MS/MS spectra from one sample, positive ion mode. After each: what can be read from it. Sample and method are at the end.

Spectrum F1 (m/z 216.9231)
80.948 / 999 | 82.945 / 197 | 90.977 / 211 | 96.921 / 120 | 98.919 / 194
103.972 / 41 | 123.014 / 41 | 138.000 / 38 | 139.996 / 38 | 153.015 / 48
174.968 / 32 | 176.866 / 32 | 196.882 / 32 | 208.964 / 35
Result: Reads as salt cluster ion (C2O2ClF3Na3+). Elutes at 0.7 min.

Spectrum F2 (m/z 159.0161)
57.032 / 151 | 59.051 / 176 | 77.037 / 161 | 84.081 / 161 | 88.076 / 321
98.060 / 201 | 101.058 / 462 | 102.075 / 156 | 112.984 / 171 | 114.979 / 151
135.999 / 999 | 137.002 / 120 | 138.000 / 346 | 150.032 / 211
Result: Unassigned. Elutes at 0.8 min.

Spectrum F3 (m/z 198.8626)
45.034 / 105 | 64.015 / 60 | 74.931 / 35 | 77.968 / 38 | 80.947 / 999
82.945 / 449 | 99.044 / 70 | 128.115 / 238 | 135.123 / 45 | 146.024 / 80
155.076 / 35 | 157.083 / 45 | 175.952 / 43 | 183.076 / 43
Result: Likely inorganic or metal-containing ion. Elutes at 0.9 min.

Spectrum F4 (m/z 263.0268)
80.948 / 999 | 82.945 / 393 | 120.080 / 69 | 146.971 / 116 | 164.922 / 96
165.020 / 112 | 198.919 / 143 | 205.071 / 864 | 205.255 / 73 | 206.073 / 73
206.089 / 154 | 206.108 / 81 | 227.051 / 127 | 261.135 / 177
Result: Losses from the precursor: HCl to 227.051. Elutes at 0.9 min.

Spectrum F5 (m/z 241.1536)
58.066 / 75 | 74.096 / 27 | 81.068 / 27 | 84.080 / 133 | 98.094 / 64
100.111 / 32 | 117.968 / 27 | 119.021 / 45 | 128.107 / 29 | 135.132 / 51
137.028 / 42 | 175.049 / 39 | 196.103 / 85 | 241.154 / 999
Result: Tentative composition C12H21N2O3+. A better scan would help confirm this. Elutes at 0.9 min.

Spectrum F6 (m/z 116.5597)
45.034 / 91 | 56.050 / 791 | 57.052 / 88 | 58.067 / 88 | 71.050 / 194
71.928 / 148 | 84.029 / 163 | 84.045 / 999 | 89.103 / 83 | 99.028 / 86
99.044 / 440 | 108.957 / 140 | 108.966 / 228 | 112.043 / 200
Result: Unknown. Elutes at 1.0 min.

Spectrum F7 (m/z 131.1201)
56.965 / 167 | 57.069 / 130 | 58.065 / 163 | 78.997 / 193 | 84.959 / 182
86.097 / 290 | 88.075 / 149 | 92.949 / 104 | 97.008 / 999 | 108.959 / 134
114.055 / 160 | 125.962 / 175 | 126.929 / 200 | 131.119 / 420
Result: By mass alone: 86.097 C5H12N+. Often a marker: 86.097 (leucine or isoleucine immonium); isomers are possible. Elutes at 5.3 min.

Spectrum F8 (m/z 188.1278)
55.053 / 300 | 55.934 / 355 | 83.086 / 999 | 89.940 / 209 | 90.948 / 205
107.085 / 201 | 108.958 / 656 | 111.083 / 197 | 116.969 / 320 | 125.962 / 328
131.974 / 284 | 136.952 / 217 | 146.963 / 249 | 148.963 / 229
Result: Composition C9H18NO3+; not identified further. Some main peaks are unassigned, so the spectrum may be mixed. Elutes at 5.6 min.

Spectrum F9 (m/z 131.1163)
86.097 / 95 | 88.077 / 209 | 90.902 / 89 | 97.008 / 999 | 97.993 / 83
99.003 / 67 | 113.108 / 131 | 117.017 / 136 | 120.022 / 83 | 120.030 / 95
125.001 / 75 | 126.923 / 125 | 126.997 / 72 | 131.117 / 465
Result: Unknown. Elutes at 5.9 min.

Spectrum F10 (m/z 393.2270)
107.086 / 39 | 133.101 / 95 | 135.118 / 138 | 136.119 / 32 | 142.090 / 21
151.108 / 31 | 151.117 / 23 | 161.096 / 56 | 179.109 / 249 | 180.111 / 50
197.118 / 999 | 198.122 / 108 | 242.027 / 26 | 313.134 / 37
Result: [2M+H]+ of C11H16O3; best candidate, uncertain: Loliolide, CC1(C)CC(O)CC2(C)OC(=O)C=C12. Another ion of the same compound would help confirm this. Elutes at 6.0 min.
Peak assignments: 133.101 C10H13+; 161.096 C11H13O+; 197.118 C11H17O3+

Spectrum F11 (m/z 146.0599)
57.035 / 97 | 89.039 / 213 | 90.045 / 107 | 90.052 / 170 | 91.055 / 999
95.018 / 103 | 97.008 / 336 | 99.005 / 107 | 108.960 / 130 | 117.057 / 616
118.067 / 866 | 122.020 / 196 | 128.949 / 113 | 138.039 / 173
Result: Composition C9H8NO+; not identified further. Elutes at 6.4 min.

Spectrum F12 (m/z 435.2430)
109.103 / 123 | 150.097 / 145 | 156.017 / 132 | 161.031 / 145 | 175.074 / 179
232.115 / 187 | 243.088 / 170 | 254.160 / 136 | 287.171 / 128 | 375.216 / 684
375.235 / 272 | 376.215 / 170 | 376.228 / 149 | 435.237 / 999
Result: No confident match or formula. Elutes at 6.8 min.

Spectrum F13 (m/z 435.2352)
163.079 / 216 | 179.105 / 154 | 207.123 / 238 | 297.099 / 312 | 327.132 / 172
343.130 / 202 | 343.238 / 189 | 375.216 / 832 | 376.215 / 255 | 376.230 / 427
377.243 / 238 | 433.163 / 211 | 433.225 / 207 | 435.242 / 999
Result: Losses from the precursor: C2H4O2 to 375.216. Elutes at 6.8 min.

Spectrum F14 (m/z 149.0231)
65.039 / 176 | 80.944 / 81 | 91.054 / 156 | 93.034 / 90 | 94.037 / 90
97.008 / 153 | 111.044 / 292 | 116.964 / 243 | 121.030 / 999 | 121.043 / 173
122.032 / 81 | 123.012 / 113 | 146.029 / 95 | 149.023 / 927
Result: Composition C8H5O3+; not identified further. Elutes at 6.8 min.

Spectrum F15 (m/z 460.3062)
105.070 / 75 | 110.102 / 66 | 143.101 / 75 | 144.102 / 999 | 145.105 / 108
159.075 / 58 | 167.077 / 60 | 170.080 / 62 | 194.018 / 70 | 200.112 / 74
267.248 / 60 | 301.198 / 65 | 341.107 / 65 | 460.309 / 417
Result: Tentative composition C27H42NO5+. Elutes at 6.9 min.
Peak assignments: 105.070 C8H9+; 144.102 C7H14NO2+; 460.309 C27H42NO5+ precursor

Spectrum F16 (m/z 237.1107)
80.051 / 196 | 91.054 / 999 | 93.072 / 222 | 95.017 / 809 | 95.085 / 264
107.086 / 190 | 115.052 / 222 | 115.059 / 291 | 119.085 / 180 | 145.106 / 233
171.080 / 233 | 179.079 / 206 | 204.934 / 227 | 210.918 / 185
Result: Tentative composition C11H18NaO4+. Another ion of the same compound would help confirm this. Some main peaks are unassigned, so the spectrum may be mixed. Elutes at 7.0 min.

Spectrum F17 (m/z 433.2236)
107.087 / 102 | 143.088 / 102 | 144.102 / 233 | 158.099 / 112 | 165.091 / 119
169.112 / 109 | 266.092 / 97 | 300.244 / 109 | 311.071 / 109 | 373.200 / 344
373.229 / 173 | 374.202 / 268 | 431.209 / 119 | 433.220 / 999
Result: By mass alone: 144.102 C7H14NO2+. Elutes at 7.1 min.

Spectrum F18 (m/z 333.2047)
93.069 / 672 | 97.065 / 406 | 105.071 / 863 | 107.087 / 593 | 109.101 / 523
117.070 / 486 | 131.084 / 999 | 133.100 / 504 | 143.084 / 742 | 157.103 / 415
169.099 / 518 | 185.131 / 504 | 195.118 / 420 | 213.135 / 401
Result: Composition C20H29O4+; not identified further. Elutes at 7.2 min.

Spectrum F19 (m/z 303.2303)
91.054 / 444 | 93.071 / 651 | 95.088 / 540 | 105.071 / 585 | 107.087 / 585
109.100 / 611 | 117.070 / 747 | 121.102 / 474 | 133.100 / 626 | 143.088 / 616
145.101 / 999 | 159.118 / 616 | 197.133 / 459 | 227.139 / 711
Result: Composition C20H31O2+; not identified further. Some main peaks are unassigned, so the spectrum may be mixed. Elutes at 7.2 min.

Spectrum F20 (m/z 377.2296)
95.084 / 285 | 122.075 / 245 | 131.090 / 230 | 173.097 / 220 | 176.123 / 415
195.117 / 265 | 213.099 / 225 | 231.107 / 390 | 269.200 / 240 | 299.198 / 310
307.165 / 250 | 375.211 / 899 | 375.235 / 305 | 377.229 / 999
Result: No confident match or formula. Elutes at 7.3 min.

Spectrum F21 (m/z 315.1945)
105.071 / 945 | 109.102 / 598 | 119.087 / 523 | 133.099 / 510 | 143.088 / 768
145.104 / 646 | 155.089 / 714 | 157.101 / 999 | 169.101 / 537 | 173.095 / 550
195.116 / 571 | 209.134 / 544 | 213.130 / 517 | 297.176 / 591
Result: Composition C20H27O3+; not identified further. Elutes at 7.4 min.

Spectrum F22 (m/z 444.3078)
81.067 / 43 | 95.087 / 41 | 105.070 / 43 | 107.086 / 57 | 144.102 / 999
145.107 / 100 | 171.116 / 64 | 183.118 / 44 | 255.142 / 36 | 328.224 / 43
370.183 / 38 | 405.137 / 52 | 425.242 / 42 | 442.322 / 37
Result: Ion C27H42NO4+, likely [M+H]+ of C27H41NO4; structure open. A better scan would help confirm this. Elutes at 7.5 min.
Peak assignments: 105.070 C8H9+; 107.086 C8H11+; 144.102 C7H14NO2+; 171.116 C13H15+

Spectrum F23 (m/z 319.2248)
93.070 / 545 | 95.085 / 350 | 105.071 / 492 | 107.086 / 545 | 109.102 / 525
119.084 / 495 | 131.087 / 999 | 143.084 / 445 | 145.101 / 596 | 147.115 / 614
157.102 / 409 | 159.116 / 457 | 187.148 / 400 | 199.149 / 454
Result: Composition C20H31O3+; not identified further. Elutes at 7.5 min.

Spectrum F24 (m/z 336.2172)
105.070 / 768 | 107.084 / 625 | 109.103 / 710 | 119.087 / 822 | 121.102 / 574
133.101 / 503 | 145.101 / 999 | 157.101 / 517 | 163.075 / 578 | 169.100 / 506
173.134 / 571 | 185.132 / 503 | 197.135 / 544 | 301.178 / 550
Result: Tentative composition C19H30NO4+. Elutes at 7.6 min.

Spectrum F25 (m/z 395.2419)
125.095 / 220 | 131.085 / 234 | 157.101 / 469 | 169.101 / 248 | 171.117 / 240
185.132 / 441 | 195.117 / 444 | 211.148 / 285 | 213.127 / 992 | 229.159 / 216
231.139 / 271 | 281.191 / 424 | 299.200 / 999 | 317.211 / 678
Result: Ion C22H35O6+, likely [M+H]+ of C22H34O6; structure open. Elutes at 7.6 min.
Peak assignments: 131.085 C10H11+; 157.101 C12H13+; 169.101 C13H13+; 171.117 C13H15+; 185.132 C14H17+; 195.117 C15H15+; 211.148 C16H19+; 213.127 C15H17O+; 229.159 C16H21O+; 231.139 C15H19O2+; 281.191 C20H25O+; 299.200 C20H27O2+ (C2H8O4 lost); 317.211 C20H29O3+ (C2H6O3 lost)

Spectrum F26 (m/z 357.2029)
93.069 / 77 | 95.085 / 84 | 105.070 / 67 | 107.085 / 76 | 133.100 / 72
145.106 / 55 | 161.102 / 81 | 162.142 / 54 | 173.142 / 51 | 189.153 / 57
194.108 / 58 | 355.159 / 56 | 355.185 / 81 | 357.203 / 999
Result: Tentative composition C20H30NaO4+. Elutes at 7.7 min.

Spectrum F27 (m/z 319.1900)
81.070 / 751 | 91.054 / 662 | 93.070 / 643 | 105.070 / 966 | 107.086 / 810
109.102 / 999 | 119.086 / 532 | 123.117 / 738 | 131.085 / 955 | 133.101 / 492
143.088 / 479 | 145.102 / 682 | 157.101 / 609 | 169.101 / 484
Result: Ion C19H27O4+, likely [M+H]+ of C19H26O4; structure open. Elutes at 7.9 min.
Peak assignments: 81.070 C6H9+; 91.054 C7H7+; 93.070 C7H9+; 105.070 C8H9+; 107.086 C8H11+; 109.102 C8H13+; 119.086 C9H11+; 123.117 C9H15+; 131.085 C10H11+; 133.101 C10H13+; 145.102 C11H13+; 157.101 C12H13+; 169.101 C13H13+

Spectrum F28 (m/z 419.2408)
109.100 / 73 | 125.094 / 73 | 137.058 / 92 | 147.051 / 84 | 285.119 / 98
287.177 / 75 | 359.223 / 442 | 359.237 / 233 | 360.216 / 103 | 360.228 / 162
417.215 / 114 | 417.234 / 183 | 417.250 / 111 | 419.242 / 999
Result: By mass alone: 109.100 C8H13+. Elutes at 7.9 min.

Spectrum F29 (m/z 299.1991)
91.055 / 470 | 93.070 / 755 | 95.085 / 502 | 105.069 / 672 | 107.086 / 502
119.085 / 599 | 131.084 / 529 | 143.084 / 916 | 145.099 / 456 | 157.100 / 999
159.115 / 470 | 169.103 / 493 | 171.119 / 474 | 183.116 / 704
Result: Composition C20H27O2+; not identified further. Elutes at 8.0 min.

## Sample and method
Sample origin: Dictyotales
Acquired on: UHPLC-ESI-MS qTof
Preparation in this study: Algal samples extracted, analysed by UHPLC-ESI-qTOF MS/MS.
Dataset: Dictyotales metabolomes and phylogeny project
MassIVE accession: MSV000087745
